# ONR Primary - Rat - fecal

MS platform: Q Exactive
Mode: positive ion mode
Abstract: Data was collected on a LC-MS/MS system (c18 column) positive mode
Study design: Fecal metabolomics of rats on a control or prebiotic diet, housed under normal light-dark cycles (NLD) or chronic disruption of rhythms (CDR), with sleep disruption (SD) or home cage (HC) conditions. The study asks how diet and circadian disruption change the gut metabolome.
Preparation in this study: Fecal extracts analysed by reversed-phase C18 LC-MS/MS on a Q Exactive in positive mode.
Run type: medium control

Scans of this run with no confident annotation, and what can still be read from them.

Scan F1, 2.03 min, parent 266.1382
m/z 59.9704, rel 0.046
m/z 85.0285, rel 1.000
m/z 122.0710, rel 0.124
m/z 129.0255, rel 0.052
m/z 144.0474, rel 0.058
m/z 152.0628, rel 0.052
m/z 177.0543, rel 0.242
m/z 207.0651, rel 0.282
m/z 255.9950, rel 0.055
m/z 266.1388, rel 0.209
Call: Peaks explained: 207.0651 C11H11O4+, 85.0285 C4H5O2+. Best ion formula, uncertain: C14H20NO4+. Class: Benzene and substituted derivatives. Confidence 0.86.

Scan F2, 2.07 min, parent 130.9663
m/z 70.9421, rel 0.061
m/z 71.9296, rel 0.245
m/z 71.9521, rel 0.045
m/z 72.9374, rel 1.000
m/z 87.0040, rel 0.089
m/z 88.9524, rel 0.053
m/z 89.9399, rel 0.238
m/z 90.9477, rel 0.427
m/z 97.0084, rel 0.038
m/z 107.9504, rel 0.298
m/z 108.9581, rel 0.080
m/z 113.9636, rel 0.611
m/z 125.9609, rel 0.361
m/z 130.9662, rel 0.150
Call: Likely inorganic or metal-containing ion. Confidence 0.80.

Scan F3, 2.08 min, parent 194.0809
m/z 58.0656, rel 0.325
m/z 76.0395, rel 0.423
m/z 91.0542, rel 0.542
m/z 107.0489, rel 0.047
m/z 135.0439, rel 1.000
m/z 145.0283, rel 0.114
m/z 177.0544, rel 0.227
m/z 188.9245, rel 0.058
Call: Likely Phenylacetylglycine, O=C(O)CNC(=O)Cc1ccccc1 (C10H11NO3, [M+H]+). Class: Carboxylic acids and derivatives. Confidence 0.88.
Chance of each structure for C10H11NO3 [M+H]+: 0.88 Phenylacetylglycine, O=C(O)CNC(=O)Cc1ccccc1; 0.12 other

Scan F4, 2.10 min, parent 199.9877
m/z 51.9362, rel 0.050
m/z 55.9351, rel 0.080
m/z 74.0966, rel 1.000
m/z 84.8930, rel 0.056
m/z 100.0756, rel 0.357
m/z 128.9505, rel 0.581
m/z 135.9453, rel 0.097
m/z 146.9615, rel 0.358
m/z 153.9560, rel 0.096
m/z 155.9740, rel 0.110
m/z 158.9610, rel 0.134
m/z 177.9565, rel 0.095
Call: Likely inorganic or metal-containing ion. Confidence 0.80.

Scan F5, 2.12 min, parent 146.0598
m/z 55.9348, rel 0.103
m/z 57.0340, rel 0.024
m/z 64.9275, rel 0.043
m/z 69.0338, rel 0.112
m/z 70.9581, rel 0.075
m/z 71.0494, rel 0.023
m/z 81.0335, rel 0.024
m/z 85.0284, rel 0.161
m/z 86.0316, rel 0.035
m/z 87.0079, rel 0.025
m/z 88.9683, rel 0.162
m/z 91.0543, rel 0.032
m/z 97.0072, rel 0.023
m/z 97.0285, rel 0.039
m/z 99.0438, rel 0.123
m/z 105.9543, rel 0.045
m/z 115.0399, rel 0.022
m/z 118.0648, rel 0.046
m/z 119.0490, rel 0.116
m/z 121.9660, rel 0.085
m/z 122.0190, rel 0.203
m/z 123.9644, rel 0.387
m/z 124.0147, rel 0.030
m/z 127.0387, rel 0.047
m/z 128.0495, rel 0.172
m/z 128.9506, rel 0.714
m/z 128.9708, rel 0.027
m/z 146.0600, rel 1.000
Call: Fragments: 128.0495 C9H6N+, 119.0490 C8H7O+, 118.0648 C8H8N+, 91.0543 C7H7+, 69.0338 C4H5O+. Best ion formula, uncertain: C9H8NO+. Some main peaks are unassigned, so the spectrum may be mixed.

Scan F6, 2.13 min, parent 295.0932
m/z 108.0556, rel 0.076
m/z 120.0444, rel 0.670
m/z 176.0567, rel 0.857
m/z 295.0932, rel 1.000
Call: Fragment formulas: 176.0567 C7H6N5O+, 120.0444 C7H6NO+, 108.0556 C5H6N3+. Ion formula C14H11N6O2+; adduct and structure open. Class: Pteridines and derivatives. Confidence 0.97.
Chance of each structure for C14H12N6O3 [M+H-H2O]+: 0.30 Pteroic acid, Nc1nc(O)c2nc(CNc3ccc(C(=O)O)cc3)cnc2n1; 0.70 other

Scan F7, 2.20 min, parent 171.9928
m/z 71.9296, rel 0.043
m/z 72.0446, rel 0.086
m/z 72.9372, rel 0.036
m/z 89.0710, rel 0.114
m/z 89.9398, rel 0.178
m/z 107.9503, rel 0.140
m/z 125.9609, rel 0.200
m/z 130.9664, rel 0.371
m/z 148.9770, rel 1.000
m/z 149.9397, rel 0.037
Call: Likely inorganic or metal-containing ion. Confidence 0.80.

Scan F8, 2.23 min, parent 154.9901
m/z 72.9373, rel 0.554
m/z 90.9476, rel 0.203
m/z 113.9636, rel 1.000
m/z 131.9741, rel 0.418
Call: Likely inorganic or metal-containing ion. Confidence 0.80.

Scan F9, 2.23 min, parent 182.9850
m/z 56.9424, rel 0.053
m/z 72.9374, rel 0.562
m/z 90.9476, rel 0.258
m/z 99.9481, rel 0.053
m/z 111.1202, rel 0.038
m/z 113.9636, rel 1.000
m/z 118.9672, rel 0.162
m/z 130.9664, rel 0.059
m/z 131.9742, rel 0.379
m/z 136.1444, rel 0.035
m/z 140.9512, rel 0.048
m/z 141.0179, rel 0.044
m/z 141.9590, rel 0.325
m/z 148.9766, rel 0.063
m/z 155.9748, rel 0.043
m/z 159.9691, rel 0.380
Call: Likely inorganic or metal-containing ion. Confidence 0.80.

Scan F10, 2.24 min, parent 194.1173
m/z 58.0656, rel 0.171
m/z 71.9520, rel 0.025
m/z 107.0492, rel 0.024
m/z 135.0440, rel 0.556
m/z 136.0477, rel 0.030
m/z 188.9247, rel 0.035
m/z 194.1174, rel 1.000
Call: Fragment formulas: 135.0440 C8H7O2+, 107.0492 C7H7O+, 58.0656 C3H8N+. [M]+ of C11H16NO2; a weak lead is (4-carboxyphenyl)methyl-trimethylazanium, C[N+](C)(C)Cc1ccc(C(=O)O)cc1 or something close to it. Confidence 0.52.
Chance of each structure for C11H16NO2 [M]+: 0.48 (4-carboxyphenyl)methyl-trimethylazanium, C[N+](C)(C)Cc1ccc(C(=O)O)cc1; 0.06 (3-carboxyphenyl)methyl-trimethylazanium, C[N+](C)(C)Cc1cccc(C(=O)O)c1; 0.46 other

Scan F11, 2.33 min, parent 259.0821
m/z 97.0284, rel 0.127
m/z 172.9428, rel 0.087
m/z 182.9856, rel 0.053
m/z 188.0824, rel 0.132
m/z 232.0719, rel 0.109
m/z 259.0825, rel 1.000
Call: Best ion formula, uncertain: C12H11N4O3+. Confidence 0.66.
Chance of each structure for C12H10N4O3 [M+H]+: 0.11 Cc1cc2[nH]c3nc(=O)[nH]c(=O)c-3nc2c(O)c1C (in silico); 0.04 Cn1c2nc3ccccc3[n+](=O)c-2c([O-])n(C)c1=O; 0.85 other

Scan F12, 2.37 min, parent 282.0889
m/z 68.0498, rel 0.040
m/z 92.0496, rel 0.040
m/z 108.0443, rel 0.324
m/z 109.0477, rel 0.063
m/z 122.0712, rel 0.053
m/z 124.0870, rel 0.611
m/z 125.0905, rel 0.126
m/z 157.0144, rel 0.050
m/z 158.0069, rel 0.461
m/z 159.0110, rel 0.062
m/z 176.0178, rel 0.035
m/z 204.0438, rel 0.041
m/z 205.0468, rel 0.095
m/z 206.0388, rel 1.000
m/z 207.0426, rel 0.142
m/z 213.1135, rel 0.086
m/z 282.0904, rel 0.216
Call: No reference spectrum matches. No confident formula. Small ions: 124.0870 C6H10N3+, 122.0712 C6H8N3+, 108.0443 C6H6NO+.

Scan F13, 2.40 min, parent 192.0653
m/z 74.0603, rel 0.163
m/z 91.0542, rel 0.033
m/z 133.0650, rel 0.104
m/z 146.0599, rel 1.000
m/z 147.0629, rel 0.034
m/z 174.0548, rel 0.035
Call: Tentatively 5-hydroxyindole-3-acetic acid, O=C(O)Cc1c[nH]c2ccc(O)cc12 (C10H9NO3, [M+H]+). Class: Indoles and derivatives. Confidence 0.54.
Chance of each structure for C10H9NO3 [M+H]+: 0.54 5-hydroxyindole-3-acetic acid, O=C(O)Cc1c[nH]c2ccc(O)cc12; 0.07 (2-oxo-2,3-dihydro-1H-indol-3-yl)acetic acid, O=C(O)CC1C(O)=Nc2ccccc21; 0.39 other

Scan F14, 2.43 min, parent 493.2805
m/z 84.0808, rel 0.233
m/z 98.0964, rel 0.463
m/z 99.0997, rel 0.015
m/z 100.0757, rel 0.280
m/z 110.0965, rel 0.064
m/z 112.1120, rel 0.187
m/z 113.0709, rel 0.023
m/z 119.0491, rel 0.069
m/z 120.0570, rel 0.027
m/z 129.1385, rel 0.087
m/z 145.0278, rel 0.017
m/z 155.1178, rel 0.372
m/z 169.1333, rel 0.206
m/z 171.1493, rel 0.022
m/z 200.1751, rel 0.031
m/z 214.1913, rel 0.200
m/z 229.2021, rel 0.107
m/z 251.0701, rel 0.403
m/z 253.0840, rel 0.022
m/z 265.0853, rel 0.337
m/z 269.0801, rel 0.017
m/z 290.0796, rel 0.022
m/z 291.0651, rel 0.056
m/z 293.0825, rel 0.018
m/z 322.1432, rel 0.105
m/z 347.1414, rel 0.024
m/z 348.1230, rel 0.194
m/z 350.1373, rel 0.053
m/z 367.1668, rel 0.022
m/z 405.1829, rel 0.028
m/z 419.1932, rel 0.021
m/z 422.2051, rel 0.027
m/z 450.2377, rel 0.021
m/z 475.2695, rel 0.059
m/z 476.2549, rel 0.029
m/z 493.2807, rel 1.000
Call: [M+H]+ of C28H36N4O4; a weak lead is O=C1C2c3cc(ccc3OC2c2ccc(O)cc2)C2CC(O)=NCCCN1CCCCNCCCN2 or something close to it. Confidence 0.50.
Chance of each structure for C28H36N4O4 [M+H]+: 0.28 O=C1C2c3cc(ccc3OC2c2ccc(O)cc2)C2CC(O)=NCCCN1CCCCNCCCN2; 0.17 O=C1CC2NCCCNCCCCN(CCCN1)C(=O)C=Cc1ccc(O)c(c1)Oc1ccc2cc1; 0.05 O=C1CC2NCCCCNCCCN(CCCN1)C(=O)C1c3cc2ccc3OC1c1ccc(O)cc1; 0.04 O=C1CC2NCCCNCCCCN(CCCN1)C(=O)C1c3c(cccc32)OC1c1ccc(O)cc1; 0.46 other

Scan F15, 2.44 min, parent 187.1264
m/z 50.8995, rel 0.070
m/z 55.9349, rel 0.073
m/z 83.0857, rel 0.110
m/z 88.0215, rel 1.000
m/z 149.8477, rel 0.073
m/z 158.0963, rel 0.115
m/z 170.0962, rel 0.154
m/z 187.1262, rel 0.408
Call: Best ion formula, uncertain: C9H19N2S+. Confidence 0.66.
Chance of each structure for C9H18N2S [M+H]+: 0.08 3-butyl-2,3,6,7-tetrahydro-1,4-thiazepin-5-amine, CCCCC1CSCCC(N)=N1; 0.07 3-(2-methylpropyl)-2,3,6,7-tetrahydro-1,4-thiazepin-5-amine, CC(C)CC1CSCCC(N)=N1; 0.04 CSCC(N)=NC1CCCCC1 (in silico); 0.81 other
